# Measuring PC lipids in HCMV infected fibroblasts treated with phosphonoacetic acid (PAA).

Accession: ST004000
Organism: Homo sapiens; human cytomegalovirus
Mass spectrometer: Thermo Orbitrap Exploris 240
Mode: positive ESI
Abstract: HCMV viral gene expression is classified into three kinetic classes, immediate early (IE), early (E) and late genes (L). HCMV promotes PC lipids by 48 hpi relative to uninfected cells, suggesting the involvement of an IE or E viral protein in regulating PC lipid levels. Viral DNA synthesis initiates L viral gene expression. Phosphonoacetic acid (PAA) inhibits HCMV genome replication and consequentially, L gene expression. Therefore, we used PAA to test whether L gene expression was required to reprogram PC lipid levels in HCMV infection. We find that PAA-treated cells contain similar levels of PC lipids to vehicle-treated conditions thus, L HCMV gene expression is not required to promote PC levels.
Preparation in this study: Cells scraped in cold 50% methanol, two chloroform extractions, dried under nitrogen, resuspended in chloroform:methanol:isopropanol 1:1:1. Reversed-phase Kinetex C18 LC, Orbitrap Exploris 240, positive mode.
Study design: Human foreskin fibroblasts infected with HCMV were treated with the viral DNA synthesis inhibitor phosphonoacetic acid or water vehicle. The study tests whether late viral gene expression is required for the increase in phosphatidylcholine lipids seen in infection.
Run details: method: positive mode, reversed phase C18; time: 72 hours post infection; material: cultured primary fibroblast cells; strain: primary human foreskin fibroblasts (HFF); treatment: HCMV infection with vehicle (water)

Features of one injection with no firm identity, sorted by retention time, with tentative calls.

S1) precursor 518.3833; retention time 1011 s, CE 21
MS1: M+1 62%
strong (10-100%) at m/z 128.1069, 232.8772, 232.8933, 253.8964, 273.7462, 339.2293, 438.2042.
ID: Ion formula probably C31H52NO5+. A better scan would help confirm this. Much of the strong signal is not assigned to this ion.

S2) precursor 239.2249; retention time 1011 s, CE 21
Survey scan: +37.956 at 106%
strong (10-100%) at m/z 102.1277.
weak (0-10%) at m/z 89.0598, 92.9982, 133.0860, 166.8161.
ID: No formula scored well. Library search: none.

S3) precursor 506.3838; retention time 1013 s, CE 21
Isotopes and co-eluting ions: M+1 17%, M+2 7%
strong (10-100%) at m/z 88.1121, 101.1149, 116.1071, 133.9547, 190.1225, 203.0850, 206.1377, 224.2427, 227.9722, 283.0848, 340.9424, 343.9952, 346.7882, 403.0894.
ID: Ion formula probably C30H52NO5+. A better scan would help confirm this. Estimated probability 0.83.
Assigned peaks: 88.1121 C5H14N+; 116.1071 C6H14NO+; 190.1225 C12H16NO+; 203.0850 C16H11+; 206.1377 C9H20NO4+
